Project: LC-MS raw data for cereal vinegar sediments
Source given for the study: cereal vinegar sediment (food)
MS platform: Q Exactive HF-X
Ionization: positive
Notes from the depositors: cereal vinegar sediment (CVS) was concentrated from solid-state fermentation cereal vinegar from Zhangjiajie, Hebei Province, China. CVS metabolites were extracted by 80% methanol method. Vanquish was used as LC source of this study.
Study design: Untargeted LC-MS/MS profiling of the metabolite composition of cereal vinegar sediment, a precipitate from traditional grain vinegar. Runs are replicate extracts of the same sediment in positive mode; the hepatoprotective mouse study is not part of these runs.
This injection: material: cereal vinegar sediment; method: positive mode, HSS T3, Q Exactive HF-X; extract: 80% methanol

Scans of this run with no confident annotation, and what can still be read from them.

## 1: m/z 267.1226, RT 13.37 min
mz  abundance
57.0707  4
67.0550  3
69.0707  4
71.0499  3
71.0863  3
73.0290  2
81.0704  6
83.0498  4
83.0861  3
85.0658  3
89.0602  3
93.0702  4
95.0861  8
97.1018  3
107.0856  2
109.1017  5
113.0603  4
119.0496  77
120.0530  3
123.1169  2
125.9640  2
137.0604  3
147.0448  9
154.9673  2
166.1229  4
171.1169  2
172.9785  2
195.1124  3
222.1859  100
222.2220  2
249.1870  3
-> Likely formula C14H18O5 ([M+H]+, ion C14H19O5+). Much of the strong signal is not assigned to this ion.

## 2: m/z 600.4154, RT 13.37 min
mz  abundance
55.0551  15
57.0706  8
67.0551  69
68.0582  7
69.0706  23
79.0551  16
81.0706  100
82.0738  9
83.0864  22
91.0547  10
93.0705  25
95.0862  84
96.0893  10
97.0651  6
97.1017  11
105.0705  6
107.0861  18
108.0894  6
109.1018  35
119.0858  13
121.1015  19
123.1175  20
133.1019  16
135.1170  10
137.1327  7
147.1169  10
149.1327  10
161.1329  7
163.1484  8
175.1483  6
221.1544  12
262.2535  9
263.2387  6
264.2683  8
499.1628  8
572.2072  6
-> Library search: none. Formula: undetermined. Small ions: 163.1484 C12H19+, 161.1329 C12H17+, 149.1327 C11H17+, 147.1169 C11H15+, 137.1327 C10H17+, 135.1170 C10H15+, 133.1019 C10H13+, 123.1175 C9H15+, 121.1015 C9H13+, 119.0858 C9H11+, 109.1018 C8H13+, 107.0861 C8H11+, 105.0705 C8H9+, 97.1017 C7H13+, 97.0651 C6H9O+, 95.0862 C7H11+, 93.0705 C7H9+, 91.0547 C7H7+, 83.0864 C6H11+, 81.0706 C6H9+, 79.0551 C6H7+, 69.0706 C5H9+, 57.0706 C4H9+.

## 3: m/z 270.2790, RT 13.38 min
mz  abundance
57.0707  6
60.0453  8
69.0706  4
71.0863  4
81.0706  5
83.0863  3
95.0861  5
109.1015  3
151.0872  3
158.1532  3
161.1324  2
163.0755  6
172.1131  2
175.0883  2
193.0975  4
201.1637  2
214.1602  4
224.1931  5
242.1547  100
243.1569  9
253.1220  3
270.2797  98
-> Best ion formula, uncertain: C17H36NO+. Much of the strong signal is not assigned to this ion.
